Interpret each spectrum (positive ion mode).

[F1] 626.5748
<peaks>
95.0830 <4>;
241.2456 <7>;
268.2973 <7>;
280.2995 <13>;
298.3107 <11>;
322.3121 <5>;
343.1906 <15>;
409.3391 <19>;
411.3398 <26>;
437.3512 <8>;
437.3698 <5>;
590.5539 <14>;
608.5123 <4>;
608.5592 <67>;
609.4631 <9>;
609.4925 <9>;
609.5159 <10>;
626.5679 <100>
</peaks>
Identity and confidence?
Precursor loses 2 H2O to 590.5539. Best ion formula, uncertain: C38H76NO5+. A better scan would help confirm this. It comes off at 11.5 min.

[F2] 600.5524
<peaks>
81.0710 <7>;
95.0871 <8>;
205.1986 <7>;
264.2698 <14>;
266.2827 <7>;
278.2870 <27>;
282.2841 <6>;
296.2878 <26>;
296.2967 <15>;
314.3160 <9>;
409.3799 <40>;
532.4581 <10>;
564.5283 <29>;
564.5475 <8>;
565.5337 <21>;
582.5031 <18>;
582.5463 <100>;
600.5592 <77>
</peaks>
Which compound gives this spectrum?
Best ion formula, uncertain: C36H74NO5+. A better scan would help confirm this. It comes off at 11.3 min.

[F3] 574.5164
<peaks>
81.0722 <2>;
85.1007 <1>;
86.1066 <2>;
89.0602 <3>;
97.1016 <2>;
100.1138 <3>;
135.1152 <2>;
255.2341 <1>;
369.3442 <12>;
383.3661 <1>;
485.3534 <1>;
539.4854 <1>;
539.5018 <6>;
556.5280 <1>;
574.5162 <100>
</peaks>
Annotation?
The ion is C35H69NNaO3+. Another ion of the same compound would help confirm this. It comes off at 11.4 min.

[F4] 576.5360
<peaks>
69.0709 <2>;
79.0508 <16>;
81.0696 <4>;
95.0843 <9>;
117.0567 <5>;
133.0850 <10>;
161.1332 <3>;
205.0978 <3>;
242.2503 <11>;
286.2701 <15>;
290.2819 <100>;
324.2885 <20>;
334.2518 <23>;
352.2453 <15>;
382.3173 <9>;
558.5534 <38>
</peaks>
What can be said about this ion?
Best ion formula, uncertain: C37H70NO3+. A better scan would help confirm this. It comes off at 11.3 min.

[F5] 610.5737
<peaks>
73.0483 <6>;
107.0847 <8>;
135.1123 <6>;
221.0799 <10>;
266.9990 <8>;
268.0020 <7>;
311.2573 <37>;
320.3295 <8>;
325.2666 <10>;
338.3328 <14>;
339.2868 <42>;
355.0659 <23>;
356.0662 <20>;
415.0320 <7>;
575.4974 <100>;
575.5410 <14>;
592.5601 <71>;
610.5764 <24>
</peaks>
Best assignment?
Best ion formula, uncertain: C38H76NO4+. A better scan would help confirm this. It comes off at 11.4 min.

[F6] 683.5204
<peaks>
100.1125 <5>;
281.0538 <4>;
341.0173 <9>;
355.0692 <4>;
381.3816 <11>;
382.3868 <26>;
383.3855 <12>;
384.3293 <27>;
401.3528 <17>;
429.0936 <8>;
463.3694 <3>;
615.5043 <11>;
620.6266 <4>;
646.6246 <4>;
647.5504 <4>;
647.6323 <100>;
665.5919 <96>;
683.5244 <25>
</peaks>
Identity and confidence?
Best ion formula, uncertain: C41H72NaO6+. Another ion of the same compound would help confirm this. Some main peaks are unassigned, so the spectrum may be mixed. It comes off at 11.5 min.

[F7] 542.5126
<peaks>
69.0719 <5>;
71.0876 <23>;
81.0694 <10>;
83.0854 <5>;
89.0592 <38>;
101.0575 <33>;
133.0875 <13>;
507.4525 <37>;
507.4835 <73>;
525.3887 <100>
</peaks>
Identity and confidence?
Best ion formula, uncertain: C33H68NO4+. A better scan would help confirm this. It comes off at 11.4 min.

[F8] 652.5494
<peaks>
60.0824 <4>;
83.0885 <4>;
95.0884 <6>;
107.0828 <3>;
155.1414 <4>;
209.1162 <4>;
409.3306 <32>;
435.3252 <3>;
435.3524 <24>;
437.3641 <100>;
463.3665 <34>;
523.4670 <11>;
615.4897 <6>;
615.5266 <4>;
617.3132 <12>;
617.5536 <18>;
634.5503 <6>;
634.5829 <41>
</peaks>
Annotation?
Best ion formula, uncertain: C39H74NO6+. Likely class: Glycerolipids. A better scan would help confirm this. It comes off at 11.4 min.

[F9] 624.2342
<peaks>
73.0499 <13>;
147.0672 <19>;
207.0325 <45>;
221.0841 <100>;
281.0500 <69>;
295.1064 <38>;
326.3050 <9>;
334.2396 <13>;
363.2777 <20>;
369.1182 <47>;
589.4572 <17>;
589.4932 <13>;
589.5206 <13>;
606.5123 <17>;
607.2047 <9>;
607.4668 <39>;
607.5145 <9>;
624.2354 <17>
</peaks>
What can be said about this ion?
Likely siloxane background ion. It comes off at 11.4 min.

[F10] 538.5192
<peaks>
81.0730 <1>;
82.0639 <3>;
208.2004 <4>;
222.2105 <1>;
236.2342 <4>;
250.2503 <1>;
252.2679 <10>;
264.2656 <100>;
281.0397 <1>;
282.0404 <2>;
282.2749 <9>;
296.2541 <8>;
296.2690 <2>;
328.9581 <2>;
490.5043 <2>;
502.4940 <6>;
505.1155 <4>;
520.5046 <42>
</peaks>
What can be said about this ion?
The ion is C34H68NO3+. A better scan would help confirm this. Some main peaks are unassigned, so the spectrum may be mixed. It comes off at 11.3 min.

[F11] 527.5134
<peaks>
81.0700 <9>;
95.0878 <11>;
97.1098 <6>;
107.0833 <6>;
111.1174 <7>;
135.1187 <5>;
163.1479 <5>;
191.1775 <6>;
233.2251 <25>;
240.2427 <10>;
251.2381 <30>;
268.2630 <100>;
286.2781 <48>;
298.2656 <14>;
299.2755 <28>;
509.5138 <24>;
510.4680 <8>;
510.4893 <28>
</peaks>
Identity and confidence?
Precursor loses NH3 to 510.4893. Best ion formula, uncertain: C32H67N2O3+. A better scan would help confirm this. It comes off at 11.3 min.

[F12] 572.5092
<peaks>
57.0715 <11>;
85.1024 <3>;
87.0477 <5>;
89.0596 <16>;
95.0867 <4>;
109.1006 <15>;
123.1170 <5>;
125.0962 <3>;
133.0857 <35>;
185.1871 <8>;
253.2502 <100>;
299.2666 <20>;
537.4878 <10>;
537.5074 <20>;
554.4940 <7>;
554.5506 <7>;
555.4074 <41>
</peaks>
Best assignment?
Fragments with one fitting formula: 109.1006 C8H13+, 89.0596 C4H9O2+. Possible markers: 89.0596 (polyethylene glycol unit). Formula: undetermined. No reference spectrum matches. It comes off at 11.5 min.

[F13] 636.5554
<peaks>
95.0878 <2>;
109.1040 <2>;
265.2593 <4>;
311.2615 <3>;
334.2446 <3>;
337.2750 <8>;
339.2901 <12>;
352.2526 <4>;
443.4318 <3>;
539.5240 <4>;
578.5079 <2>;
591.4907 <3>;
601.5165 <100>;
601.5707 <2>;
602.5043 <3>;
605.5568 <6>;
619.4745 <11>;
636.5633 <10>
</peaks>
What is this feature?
Precursor loses H2O + NH3 to 601.5165. Likely formula C39H70O5 ([M+NH4]+, ion C39H74NO5+). A better scan would help confirm this. It comes off at 11.4 min.

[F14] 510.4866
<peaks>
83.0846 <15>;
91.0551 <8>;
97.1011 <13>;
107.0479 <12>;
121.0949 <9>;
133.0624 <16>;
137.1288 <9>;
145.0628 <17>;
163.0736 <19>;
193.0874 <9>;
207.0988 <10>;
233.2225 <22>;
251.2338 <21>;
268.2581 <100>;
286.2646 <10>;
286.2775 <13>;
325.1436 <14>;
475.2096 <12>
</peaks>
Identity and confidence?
Fragments with one fitting formula: 97.1011 C7H13+, 91.0551 C7H7+, 83.0846 C6H11+. Formula: undetermined. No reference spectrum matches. It comes off at 11.3 min.

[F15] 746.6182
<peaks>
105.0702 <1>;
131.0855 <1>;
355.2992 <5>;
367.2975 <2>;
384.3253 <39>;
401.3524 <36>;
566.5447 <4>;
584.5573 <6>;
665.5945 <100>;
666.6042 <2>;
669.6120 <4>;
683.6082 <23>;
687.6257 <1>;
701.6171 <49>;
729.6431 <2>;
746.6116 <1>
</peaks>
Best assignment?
Candidate ion formulas, none certain: C41H85N3O6P+, score 0.09. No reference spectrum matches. It comes off at 11.3 min.

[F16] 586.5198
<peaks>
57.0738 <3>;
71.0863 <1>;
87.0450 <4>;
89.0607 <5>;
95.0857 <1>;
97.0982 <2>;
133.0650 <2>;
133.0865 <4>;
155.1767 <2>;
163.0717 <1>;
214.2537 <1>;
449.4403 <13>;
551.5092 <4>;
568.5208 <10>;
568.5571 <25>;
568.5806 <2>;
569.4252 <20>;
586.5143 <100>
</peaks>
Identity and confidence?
Fragments with one fitting formula: 133.0865 C6H13O3+, 95.0857 C7H11+, 89.0607 C4H9O2+, 87.0450 C4H7O2+, 71.0863 C5H11+. Possible markers: 89.0607 (polyethylene glycol unit). Formula: undetermined. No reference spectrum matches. It comes off at 11.3 min.

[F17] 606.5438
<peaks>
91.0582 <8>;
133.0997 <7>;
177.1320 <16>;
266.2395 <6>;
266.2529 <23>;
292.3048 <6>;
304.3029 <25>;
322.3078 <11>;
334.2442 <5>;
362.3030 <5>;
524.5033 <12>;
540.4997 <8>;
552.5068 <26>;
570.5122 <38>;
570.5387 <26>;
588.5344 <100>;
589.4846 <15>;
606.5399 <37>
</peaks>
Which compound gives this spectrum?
Precursor loses H2O to 588.5344. Main product ions: 588.5344 C38H70NO3+, 540.4997 C33H66NO4+, 524.5033 C33H66NO3+. Best ion formula, uncertain: C38H72NO4+. It comes off at 11.4 min.

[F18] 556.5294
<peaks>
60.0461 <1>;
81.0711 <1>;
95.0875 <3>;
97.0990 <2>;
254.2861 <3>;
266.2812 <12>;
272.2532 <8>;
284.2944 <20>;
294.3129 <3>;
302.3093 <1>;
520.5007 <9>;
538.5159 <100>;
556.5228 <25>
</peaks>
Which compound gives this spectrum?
Tentatively the lipid Cer 34:0;O3 (C34H69NO4, [M+H]+). A better scan would help confirm this. It comes off at 11.4 min.

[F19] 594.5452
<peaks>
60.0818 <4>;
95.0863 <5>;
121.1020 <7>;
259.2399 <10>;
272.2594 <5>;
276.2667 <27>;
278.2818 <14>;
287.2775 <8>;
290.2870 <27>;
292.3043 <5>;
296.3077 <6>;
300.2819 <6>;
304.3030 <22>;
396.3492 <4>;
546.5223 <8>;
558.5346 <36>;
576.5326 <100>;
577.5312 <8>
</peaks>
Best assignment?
Precursor loses H2O to 576.5326. Main product ions: 576.5326 C37H70NO3+, 546.5223 C36H68NO2+, 276.2667 C19H34N+, 272.2594 C16H34NO2+, 121.1020 C9H13+, 95.0863 C7H11+. Probably Cer 37:2;O3, C37H71NO4, as [M+H]+. It comes off at 11.5 min.

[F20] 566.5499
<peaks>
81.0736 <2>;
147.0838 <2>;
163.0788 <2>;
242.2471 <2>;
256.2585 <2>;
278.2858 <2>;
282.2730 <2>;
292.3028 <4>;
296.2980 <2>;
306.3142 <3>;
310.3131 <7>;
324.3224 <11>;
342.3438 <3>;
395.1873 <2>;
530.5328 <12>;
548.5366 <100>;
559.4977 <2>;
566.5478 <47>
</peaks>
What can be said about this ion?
Precursor loses H2O to 548.5366. Likely formula C36H71NO3 ([M+H]+, ion C36H72NO3+). A better scan would help confirm this. It comes off at 11.5 min.

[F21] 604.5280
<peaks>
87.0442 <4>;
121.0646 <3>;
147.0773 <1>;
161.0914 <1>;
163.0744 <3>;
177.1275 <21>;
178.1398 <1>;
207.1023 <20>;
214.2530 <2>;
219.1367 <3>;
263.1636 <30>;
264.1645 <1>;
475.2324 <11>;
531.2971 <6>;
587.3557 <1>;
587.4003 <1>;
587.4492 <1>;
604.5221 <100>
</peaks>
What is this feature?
Candidate ion formulas, none certain: C38H70NO4+, score 0.69. Assuming C38H70NO4+: assigned ions: 263.1636 C16H23O3+, 219.1367 C14H19O2+, 207.1023 C12H15O3+, 177.1275 C12H17O+, 163.0744 C10H11O2+, 87.0442 C4H7O2+. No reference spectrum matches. It comes off at 11.4 min.

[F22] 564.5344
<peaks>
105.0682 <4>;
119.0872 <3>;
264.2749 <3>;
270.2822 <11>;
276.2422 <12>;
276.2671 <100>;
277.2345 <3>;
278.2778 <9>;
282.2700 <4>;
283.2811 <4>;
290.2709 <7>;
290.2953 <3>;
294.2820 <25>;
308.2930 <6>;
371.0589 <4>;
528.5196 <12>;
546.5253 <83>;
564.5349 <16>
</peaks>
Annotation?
Precursor loses H2O to 546.5253. Likely formula C36H69NO3 ([M+H]+, ion C36H70NO3+). Likely class: Sphingolipids. A better scan would help confirm this. It comes off at 11.3 min.

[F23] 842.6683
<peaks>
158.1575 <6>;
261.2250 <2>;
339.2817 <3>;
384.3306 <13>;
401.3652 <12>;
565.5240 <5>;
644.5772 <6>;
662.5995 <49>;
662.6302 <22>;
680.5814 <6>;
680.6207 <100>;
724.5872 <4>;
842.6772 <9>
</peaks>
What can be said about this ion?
Fragment formulas: 724.5872 C46H78NO5+, 680.6207 C42H82NO5+, 680.5814 C41H78NO6+. Probably HexCer 42:2;O4, C48H91NO10, as [M+H]+. It comes off at 11.4 min.

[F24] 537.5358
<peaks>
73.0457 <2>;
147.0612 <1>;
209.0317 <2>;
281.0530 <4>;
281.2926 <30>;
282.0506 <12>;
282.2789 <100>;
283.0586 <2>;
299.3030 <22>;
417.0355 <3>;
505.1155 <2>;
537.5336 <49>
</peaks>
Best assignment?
Tentatively N-[2-(hexadecanoylamino)ethyl]hexadecanamide, CCCCCCCCCCCCCCCC(=O)NCCNC(=O)CCCCCCCCCCCCCCC or a related isomer (C34H68N2O2, [M+H]+). Likely class: Fatty Acyls. A better scan would help confirm this. It comes off at 11.5 min.
Possible structures for C34H68N2O2 [M+H]+ (probability): N-[2-(hexadecanoylamino)ethyl]hexadecanamide, CCCCCCCCCCCCCCCC(=O)NCCNC(=O)CCCCCCCCCCCCCCC 0.53; something else 0.47

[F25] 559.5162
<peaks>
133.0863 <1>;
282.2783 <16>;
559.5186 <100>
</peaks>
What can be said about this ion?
Tentatively N-[2-(hexadecanoylamino)ethyl]hexadecanamide, CCCCCCCCCCCCCCCC(=O)NCCNC(=O)CCCCCCCCCCCCCCC or a related isomer (C34H68N2O2, [M+Na]+). Likely class: Fatty Acyls. Another ion of the same compound would help confirm this. It comes off at 11.5 min.

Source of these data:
Source given for the study: unidentified soil organisms
Acquired on: TripleTOF 5600
Material: soil
Method: positive mode, TripleTOF 5600
Project: Nitrogen deposition soil samples
